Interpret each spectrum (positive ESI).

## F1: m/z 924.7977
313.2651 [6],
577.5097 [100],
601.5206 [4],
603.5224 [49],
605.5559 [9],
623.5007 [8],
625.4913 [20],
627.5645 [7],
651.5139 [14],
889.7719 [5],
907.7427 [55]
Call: The ion is C59H106NO6+. This scan alone may not settle the call. RT = 1660 s

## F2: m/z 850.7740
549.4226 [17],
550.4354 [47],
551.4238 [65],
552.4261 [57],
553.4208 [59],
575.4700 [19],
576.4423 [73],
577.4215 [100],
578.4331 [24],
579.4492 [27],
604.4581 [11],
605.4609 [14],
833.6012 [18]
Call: Best ion formula, uncertain: C53H102NO6+. What was isolated is the M+2 isotope of that ion. RT = 1664 s

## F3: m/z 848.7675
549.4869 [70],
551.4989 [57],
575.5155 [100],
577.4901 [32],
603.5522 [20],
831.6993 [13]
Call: Best ion formula, uncertain: C53H102NO6+. This scan alone may not settle the call. RT = 1662 s

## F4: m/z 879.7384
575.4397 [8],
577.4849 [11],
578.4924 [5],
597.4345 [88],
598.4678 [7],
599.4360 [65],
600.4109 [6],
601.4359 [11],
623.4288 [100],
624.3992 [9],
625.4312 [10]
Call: The ion is C55H100NaO6+. This scan alone may not settle the call. Much of the strong signal is not assigned to this ion. RT = 1658 s

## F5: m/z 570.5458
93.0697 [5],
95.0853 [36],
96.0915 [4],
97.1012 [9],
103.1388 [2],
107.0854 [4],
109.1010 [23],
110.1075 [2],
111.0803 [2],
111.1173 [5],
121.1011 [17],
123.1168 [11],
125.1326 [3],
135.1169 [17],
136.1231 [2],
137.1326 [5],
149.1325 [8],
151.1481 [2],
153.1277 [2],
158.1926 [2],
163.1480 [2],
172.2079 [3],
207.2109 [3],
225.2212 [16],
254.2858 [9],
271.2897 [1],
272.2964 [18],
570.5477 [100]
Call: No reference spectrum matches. Formula: undetermined. By mass alone: 163.1480 C12H19+, 153.1277 C10H17O+, 151.1481 C11H19+, 149.1325 C11H17+, 137.1326 C10H17+, 135.1169 C10H15+, 125.1326 C9H17+, 123.1168 C9H15+, 121.1011 C9H13+, 111.1173 C8H15+, 111.0803 C7H11O+, 109.1010 C8H13+, 107.0854 C8H11+, 97.1012 C7H13+, 95.0853 C7H11+, 93.0697 C7H9+. RT = 1656 s

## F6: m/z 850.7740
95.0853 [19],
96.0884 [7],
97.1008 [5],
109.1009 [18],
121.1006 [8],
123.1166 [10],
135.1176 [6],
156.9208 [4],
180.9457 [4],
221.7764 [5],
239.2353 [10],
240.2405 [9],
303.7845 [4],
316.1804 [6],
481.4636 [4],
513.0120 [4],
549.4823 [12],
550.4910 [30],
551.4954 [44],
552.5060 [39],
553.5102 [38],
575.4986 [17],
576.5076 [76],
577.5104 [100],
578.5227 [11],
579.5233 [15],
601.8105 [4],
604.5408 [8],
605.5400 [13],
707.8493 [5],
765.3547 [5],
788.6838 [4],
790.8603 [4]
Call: The ion is C53H102NO6+. What was isolated is the M+2 isotope of that ion. RT = 1664 s

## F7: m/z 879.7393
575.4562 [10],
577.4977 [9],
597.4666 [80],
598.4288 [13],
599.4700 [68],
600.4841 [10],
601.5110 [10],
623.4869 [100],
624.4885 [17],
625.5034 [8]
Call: The ion is C55H100NaO6+. This scan alone may not settle the call. RT = 1666 s

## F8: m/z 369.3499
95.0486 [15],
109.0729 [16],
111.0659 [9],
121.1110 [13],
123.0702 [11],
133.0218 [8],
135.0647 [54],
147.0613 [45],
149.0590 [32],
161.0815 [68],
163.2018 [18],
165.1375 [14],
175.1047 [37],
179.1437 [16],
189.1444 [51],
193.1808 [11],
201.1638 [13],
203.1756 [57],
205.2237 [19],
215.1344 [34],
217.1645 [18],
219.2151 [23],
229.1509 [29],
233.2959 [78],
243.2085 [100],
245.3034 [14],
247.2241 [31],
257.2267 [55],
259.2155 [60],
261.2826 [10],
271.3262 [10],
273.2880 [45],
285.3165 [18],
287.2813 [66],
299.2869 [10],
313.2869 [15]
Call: Best ion formula, uncertain: C27H45+. This scan alone may not settle the call. Much of the strong signal is not assigned to this ion. RT = 1664 s

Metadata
Source: Homo sapiens
MS platform: LTQ Velos ETD
Study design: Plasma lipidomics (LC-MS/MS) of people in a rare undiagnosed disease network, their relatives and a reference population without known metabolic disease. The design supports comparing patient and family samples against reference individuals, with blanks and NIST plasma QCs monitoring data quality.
Method: LC-MS/MS lipidomics positive mode
Material: blood plasma
Clinical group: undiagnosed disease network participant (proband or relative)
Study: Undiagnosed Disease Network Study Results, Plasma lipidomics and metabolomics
